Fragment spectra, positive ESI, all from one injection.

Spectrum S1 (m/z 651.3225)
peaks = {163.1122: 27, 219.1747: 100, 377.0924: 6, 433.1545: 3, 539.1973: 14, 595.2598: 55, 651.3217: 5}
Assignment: Mass differences fit C4H8 to 595.2598. Ranked ion formulas (unconfirmed): C30H51O15+ (100% of fragment height). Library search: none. Observed at 428 s.

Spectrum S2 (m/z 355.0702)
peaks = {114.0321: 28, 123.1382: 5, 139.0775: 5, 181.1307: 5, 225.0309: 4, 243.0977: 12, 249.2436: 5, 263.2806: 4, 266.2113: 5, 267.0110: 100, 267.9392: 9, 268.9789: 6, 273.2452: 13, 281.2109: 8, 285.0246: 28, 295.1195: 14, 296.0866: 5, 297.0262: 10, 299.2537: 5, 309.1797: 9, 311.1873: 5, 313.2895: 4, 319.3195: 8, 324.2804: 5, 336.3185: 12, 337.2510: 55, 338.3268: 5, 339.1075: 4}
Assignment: Reads as siloxane background ion. A better scan would help confirm this. Observed at 452 s.

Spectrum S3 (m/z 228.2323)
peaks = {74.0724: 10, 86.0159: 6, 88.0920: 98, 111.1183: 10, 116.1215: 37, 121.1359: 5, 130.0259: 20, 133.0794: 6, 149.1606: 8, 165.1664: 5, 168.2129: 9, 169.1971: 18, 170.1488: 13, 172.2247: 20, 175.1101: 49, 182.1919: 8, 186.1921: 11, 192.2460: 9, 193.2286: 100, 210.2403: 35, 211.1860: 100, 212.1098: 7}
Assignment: By mass alone: 111.1183 C8H15+. Formula: undetermined. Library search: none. Observed at 445 s.

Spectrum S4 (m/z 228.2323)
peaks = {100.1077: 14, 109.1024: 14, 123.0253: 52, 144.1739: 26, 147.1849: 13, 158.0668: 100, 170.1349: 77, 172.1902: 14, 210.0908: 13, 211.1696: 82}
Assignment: Best ion formula, uncertain: C14H30NO+. Observed at 481 s.

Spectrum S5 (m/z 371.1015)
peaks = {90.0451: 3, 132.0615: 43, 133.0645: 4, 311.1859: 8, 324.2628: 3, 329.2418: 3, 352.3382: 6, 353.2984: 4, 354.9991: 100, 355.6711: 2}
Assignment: Reads as siloxane background ion. A better scan would help confirm this. Observed at 442 s.

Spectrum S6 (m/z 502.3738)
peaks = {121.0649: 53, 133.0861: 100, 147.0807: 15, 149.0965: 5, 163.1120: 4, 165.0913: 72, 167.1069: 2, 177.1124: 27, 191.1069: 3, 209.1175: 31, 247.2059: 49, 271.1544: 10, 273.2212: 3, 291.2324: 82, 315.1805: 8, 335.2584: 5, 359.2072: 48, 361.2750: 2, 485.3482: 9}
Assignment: [M+NH4]+ of C27H48O7; a weak lead is CCCCCCCCCc1ccc(OCCOCCOCCOCCOCCOCCO)cc1 or something close to it. Observed at 400 s.
Possible structures for C27H48O7 [M+NH4]+ (probability): 0.37 CCCCCCCCCc1ccc(OCCOCCOCCOCCOCCOCCO)cc1; 0.29 CCCCCCC(C)(C)c1ccc(OCCOCCOCCOCCOCCOCCO)cc1; 0.04 CCC(C)CCC(CC)c1ccc(OCCOCCOCCOCCOCCOCCO)cc1; 0.30 not listed
Assigned peaks: m/z 121.0649 C8H9O+; m/z 147.0807 C10H11O+; m/z 149.0965 C10H13O+; m/z 165.0913 C10H13O2+; m/z 209.1175 C12H17O3+; m/z 247.2059 C17H27O+; m/z 271.1544 C14H23O5+; m/z 315.1805 C16H27O6+; m/z 359.2072 C18H31O7+; m/z 485.3482 C27H49O7+ loss of NH3

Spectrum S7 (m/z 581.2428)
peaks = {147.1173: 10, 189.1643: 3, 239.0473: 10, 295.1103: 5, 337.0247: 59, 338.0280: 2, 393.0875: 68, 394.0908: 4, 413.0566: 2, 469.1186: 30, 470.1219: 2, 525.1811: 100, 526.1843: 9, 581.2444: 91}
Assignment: Mass differences fit C4H8 to 525.1811. By mass alone: 147.1173 C11H15+. Formula: undetermined. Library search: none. Observed at 469 s.

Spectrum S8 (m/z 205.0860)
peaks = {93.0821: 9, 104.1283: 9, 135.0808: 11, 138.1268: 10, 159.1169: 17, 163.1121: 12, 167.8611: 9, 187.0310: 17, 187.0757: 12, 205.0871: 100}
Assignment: Best ion formula, uncertain: C12H13O3+. A better scan would help confirm this. Observed at 399 s.

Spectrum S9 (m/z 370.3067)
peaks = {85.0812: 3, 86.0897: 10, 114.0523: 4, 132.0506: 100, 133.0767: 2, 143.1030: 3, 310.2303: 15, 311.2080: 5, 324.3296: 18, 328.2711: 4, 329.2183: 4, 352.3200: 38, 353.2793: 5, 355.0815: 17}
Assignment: Ion formula C20H40N3O3+; adduct and structure open. A better scan would help confirm this. Some main peaks are unassigned, so the spectrum may be mixed. Observed at 446 s.

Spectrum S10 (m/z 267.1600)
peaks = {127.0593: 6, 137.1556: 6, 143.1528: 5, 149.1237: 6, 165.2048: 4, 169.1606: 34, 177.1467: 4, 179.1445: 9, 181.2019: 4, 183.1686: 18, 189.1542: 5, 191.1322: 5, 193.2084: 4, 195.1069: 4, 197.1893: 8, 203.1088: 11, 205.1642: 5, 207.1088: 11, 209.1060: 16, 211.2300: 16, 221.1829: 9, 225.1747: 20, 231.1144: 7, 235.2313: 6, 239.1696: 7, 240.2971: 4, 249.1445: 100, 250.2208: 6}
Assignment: Best ion formula, uncertain: C15H23O4+. Some main peaks are unassigned, so the spectrum may be mixed. Observed at 445 s.

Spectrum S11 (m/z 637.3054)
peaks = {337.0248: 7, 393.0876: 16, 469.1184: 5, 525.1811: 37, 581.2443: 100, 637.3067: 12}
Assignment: Best ion formula, uncertain: C33H51O8P2+. Another ion of the same compound would help confirm this. Observed at 476 s.
Assigned peaks: m/z 393.0876 C15H23O8P2+; m/z 469.1184 C21H27O8P2+; m/z 525.1811 C25H35O8P2+; m/z 581.2443 C29H43O8P2+ loss of C4H8; m/z 637.3067 C33H51O8P2+ (precursor)

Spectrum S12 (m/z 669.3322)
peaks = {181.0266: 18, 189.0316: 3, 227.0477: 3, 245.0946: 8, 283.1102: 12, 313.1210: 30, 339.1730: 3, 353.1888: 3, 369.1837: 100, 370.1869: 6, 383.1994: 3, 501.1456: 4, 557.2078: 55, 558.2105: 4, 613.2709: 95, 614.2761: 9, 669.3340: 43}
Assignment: Mass differences fit C4H8 to 613.2709. Ranked ion formulas (unconfirmed): C41H46N2NaO5+ (100% of fragment height). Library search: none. Observed at 483 s.

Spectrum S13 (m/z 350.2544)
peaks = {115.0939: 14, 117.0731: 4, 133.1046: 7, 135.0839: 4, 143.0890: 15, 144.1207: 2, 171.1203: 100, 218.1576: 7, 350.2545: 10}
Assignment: Ranked ion formulas (unconfirmed): C18H40NOS2+ (81% of fragment height). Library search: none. Observed at 464 s.

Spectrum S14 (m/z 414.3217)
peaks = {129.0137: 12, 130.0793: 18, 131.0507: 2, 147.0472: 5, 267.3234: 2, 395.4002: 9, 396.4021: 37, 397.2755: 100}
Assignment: Best ion formula, uncertain: C23H44NO5+. A better scan would help confirm this. Some main peaks are unassigned, so the spectrum may be mixed. Observed at 421 s.

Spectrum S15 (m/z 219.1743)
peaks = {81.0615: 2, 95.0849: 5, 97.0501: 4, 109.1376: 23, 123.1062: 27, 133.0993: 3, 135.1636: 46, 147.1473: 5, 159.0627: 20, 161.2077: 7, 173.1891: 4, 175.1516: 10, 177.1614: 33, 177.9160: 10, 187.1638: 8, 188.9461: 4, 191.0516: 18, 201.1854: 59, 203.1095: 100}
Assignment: Best ion formula, uncertain: C15H23O+. A better scan would help confirm this. Some main peaks are unassigned, so the spectrum may be mixed. Observed at 492 s.

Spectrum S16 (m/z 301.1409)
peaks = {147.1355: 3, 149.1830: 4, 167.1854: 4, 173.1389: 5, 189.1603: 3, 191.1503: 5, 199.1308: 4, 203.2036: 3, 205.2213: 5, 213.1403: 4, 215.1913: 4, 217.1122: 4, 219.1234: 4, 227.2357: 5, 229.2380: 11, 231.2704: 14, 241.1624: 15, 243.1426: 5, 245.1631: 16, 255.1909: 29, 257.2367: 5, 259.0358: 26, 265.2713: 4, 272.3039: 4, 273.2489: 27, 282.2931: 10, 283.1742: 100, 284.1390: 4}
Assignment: Ion formula C16H22NaO4+; adduct and structure open. Another ion of the same compound would help confirm this. Observed at 420 s.

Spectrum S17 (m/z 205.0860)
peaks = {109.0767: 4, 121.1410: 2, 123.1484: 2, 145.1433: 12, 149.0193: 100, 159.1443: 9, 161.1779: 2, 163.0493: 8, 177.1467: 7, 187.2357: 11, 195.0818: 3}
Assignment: Best ion formula, uncertain: C12H13O3+. A better scan would help confirm this. Some main peaks are unassigned, so the spectrum may be mixed. Observed at 438 s.

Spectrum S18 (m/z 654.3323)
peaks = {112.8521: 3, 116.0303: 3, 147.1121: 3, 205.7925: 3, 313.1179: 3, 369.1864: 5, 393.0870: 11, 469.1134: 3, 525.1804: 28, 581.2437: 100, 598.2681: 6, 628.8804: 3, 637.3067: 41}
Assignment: Best ion formula, uncertain: C33H54NO8P2+. Observed at 467 s.
Possible structures for C33H50O8P2 [M+NH4]+ (probability): 0.33 CC(C)(C)c1ccc(OP2(=O)OCC3(CO2)COP(=O)(Oc2ccc(C(C)(C)C)cc2C(C)(C)C)OC3)c(C(C)(C)C)c1; 0.67 not listed
Assigned peaks: m/z 393.0870 C15H23O8P2+; m/z 525.1804 C25H35O8P2+; m/z 581.2437 C29H43O8P2+ loss of C4H11N; m/z 598.2681 C29H46NO8P2+ loss of C4H8; m/z 637.3067 C33H51O8P2+ loss of NH3

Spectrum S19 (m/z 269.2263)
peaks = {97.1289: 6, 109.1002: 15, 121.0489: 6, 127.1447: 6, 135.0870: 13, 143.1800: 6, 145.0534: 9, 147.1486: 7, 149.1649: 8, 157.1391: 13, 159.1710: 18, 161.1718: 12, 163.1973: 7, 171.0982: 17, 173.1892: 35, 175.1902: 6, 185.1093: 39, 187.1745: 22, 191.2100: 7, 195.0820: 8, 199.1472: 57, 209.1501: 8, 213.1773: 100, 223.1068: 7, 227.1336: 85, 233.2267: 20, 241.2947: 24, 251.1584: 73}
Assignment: Best ion formula, uncertain: C20H29+. A better scan would help confirm this. Some main peaks are unassigned, so the spectrum may be mixed. Observed at 412 s.

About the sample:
Organism: Homo sapiens
Acquired on: LTQ Velos ETD
Method: LC-MS/MS lipidomics, positive mode
Material: cerebrospinal fluid
Clinical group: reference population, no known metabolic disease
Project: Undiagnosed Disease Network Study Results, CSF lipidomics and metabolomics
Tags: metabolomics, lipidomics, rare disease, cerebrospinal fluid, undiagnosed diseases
